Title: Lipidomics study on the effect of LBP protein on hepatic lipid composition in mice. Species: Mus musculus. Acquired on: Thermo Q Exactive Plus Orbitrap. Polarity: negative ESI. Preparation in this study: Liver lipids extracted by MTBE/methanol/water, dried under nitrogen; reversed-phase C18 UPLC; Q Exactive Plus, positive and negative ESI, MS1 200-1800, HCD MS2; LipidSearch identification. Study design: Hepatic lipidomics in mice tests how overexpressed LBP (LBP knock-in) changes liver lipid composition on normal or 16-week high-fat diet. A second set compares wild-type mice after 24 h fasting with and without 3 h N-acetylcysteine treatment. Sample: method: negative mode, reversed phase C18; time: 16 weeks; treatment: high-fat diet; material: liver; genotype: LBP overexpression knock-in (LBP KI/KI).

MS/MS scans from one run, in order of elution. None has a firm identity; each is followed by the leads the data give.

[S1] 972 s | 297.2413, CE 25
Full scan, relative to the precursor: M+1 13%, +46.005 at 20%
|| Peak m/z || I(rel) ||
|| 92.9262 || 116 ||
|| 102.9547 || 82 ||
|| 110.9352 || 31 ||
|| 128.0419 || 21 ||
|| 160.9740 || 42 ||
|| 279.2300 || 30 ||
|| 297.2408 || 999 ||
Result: Reads as inorganic or metal-containing ion. (p = 0.80)

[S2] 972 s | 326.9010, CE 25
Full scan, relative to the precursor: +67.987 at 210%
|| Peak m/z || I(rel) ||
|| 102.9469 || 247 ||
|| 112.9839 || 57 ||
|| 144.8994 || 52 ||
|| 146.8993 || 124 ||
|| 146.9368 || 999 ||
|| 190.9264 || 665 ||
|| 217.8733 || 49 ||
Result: Reads as inorganic or metal-containing ion. (p = 0.80)

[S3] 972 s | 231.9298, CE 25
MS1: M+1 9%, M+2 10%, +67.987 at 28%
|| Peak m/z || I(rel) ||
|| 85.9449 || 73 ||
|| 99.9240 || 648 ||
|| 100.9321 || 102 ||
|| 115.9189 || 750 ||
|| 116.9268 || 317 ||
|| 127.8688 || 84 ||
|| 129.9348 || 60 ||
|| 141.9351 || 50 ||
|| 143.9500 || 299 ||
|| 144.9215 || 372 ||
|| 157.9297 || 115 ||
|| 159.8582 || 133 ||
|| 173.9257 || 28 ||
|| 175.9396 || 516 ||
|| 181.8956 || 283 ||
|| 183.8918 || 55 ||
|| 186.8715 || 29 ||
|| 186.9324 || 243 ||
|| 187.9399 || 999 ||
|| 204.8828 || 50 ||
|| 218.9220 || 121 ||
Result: Reads as inorganic or metal-containing ion. (p = 0.80)

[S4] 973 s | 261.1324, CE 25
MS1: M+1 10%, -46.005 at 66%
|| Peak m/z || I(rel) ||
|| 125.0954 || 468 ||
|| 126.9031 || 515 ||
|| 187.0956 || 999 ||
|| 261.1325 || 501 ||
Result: Ion formula probably C12H21O6-. A better scan would help confirm this. (p = 0.83).
Annotated peaks: 125.0954 C8H13O- | 187.0956 C9H15O4- (loss of C3H6O2) | 261.1325 C12H21O6- precursor

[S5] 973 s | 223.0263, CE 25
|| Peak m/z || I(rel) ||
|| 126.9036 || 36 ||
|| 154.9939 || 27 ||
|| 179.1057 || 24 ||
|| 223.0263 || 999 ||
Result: Reads as inorganic or metal-containing ion. A better scan would help confirm this. (p = 0.78)

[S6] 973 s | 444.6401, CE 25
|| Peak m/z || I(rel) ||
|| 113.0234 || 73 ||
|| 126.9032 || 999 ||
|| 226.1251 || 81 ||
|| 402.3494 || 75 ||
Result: Reads as inorganic or metal-containing ion. A better scan would help confirm this. (p = 0.78)

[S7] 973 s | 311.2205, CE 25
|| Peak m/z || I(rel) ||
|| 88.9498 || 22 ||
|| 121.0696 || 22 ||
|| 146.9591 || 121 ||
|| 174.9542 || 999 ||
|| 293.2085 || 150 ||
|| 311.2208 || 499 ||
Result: Ion formula probably C18H31O4-. Much of the strong signal is not assigned to this ion. The spectrum may be mixed.

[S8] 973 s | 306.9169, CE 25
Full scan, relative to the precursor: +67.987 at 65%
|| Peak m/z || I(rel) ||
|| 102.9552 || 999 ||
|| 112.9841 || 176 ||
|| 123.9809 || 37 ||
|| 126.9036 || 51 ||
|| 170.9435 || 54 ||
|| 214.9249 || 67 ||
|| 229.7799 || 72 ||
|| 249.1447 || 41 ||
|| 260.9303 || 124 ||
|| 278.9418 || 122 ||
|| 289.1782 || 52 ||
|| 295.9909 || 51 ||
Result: Reads as inorganic or metal-containing ion. (p = 0.80)

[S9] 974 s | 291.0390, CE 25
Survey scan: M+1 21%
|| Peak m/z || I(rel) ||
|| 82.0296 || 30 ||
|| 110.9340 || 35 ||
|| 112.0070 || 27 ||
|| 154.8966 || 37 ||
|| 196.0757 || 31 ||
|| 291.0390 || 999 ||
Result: Reads as inorganic or metal-containing ion. A better scan would help confirm this. (p = 0.78)

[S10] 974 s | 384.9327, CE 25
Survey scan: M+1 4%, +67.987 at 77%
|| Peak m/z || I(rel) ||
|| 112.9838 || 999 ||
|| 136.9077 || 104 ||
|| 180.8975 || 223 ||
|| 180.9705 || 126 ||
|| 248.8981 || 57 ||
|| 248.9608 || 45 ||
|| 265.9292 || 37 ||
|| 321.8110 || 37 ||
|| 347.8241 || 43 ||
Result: Reads as inorganic or metal-containing ion. (p = 0.80)

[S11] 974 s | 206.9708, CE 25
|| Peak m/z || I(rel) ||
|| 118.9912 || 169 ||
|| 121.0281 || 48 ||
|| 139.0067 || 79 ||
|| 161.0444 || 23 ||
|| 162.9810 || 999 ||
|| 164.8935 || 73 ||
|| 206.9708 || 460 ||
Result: Reads as inorganic or metal-containing ion. A better scan would help confirm this. (p = 0.78)

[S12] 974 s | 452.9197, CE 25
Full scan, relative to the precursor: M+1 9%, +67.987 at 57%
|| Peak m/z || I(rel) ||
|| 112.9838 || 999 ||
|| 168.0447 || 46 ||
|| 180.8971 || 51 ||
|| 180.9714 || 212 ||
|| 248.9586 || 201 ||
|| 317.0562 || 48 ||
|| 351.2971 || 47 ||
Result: Reads as inorganic or metal-containing ion. (p = 0.80)

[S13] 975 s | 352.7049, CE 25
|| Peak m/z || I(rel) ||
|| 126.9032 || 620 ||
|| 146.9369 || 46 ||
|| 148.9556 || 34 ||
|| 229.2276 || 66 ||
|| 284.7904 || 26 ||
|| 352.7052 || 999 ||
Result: Reads as inorganic or metal-containing ion. (p = 0.65)

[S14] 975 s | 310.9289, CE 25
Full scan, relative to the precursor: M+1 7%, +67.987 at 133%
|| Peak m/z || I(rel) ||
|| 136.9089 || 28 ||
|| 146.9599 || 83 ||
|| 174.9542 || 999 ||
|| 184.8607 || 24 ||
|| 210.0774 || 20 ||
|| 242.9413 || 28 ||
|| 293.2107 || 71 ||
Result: Reads as inorganic or metal-containing ion. (p = 0.80)

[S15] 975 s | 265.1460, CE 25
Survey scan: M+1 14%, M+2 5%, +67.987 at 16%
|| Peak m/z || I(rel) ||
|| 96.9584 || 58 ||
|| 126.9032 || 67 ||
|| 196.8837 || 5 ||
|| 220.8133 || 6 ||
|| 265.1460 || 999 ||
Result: Reads as inorganic or metal-containing ion. (p = 0.80)

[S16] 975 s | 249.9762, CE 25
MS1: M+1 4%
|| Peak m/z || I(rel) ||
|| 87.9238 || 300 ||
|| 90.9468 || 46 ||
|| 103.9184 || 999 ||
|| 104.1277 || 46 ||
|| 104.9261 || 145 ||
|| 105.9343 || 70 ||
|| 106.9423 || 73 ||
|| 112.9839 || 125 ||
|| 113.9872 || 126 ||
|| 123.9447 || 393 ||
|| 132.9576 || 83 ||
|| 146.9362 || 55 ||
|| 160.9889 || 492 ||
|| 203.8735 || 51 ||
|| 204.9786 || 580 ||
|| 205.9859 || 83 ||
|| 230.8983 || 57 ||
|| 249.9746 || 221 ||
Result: Reads as inorganic or metal-containing ion. (p = 0.80)

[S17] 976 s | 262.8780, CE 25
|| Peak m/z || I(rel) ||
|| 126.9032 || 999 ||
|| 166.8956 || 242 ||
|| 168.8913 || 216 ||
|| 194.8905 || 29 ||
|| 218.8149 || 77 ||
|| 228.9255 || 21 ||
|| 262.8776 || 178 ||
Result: Reads as inorganic or metal-containing ion. (p = 0.80)

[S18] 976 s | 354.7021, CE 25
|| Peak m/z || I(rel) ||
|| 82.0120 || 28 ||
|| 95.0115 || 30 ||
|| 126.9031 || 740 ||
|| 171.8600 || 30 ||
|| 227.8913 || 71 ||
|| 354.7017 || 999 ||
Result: Reads as inorganic or metal-containing ion. (p = 0.65)

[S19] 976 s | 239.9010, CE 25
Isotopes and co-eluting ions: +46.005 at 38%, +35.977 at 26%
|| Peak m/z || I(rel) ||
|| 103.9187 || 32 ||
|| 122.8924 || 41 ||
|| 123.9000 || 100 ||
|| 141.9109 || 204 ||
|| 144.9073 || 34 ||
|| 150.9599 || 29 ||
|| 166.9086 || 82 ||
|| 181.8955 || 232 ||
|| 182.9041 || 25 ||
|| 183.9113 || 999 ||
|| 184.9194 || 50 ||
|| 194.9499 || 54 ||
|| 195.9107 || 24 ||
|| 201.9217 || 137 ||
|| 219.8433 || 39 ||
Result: Reads as inorganic or metal-containing ion. (p = 0.80)
